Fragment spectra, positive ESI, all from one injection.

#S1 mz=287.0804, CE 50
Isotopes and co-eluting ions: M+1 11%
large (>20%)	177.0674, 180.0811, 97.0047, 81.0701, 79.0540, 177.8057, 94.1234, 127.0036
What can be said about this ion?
C9H21O6P2+; most likely C9H20O6P2 as [M+H]+. No structure assigned. RT = 3 s.
Fragment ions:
  79.0540 C6H7+
  81.0701 C6H9+
  97.0047 CH6O3P+ loss of C8H15O3P
  177.0674 C7H14O3P+ loss of C2H7O3P
Possible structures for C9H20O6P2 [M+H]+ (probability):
  CCC1(COP(C)(=O)OC)COP(C)(=O)OC1: 0.38
  other: 0.62

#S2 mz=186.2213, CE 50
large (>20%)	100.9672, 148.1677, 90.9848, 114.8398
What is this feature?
Composition C12H28N+; not identified further. Some main peaks are unassigned, so the spectrum may be mixed. The spectrum may be mixed. RT = 5 s

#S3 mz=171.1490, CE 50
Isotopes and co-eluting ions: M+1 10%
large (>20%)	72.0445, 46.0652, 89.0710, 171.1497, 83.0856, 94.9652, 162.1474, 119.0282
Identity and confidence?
Likely 3-Cyclohexyl-1,1-dimethylurea, CN(C)C(=O)NC1CCCCC1 (C9H18N2O, [M+H]+). Likely class: Organic carbonic acids and derivatives. RT = 2 s.
Fragment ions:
  46.0652 C2H8N+ loss of C7H11NO
  72.0445 C3H6NO+ loss of C6H13N
  83.0856 C6H11+ from *C1CCCCC1
  89.0710 C3H9N2O+ loss of C6H10
  171.1497 C9H19N2O+ precursor
Possible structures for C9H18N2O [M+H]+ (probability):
  3-Cyclohexyl-1,1-dimethylurea, CN(C)C(=O)NC1CCCCC1: 0.89
  other: 0.11

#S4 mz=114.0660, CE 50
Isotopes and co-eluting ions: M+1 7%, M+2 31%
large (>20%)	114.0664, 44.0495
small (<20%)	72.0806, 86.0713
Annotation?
Likely Creatinine, CN1CC(=O)NC1=N (C4H7N3O, [M+H]+). Likely class: Carboxylic acids and derivatives. RT = 3 s.
Fragment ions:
  44.0495 C2H6N+ loss of C2H2N2O
  86.0713 C3H8N3+ loss of CO
  114.0664 C4H8N3O+ precursor
Possible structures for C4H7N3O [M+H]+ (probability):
  Creatinine, CN1CC(=O)NC1=N: 0.87
  other: 0.13

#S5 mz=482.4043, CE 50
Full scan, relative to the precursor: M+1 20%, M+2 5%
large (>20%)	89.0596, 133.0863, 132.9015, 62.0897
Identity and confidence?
C25H56NO7+; most likely C25H52O7 as [M+NH4]+. No structure assigned. This scan alone may not settle the call. RT = 4 s.
Possible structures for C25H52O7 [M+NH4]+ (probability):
  CCCCCCCCCCCCCOCCOCCOCCOCCOCCOCCO: 0.23
  CC(C)CCCCCCCCCCOCCOCCOCCOCCOCCOCCO: 0.04
  other: 0.73

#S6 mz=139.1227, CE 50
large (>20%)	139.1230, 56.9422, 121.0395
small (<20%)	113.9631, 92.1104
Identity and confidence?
Composition C8H15N2+; not identified further. This scan alone may not settle the call. The spectrum may be mixed. RT = 4 s

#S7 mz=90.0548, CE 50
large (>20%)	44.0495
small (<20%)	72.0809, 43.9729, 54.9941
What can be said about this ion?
C3H8NO2+; most likely C3H7NO2 as [M+H]+. No structure assigned. This scan alone may not settle the call. RT = 3 s.
Fragment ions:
  44.0495 C2H6N+ loss of CH2O2
Possible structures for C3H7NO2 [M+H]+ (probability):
  Alanine, CC(N)C(=O)O: 0.30
  other: 0.70

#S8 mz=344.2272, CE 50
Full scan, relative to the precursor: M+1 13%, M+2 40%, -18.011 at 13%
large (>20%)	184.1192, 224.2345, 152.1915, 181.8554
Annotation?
Ion formula probably C14H34NO8+. This scan alone may not settle the call. Some main peaks are unassigned, so the spectrum may be mixed. RT = 4 s

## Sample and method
Organism or sample type: Homo sapiens (uninfected)
MS platform: Thermo Orbitrap Exploris 240
Health: uninfected
Time: 12 h
Treatment: vehicle (DMSO)
Material: red blood cells
This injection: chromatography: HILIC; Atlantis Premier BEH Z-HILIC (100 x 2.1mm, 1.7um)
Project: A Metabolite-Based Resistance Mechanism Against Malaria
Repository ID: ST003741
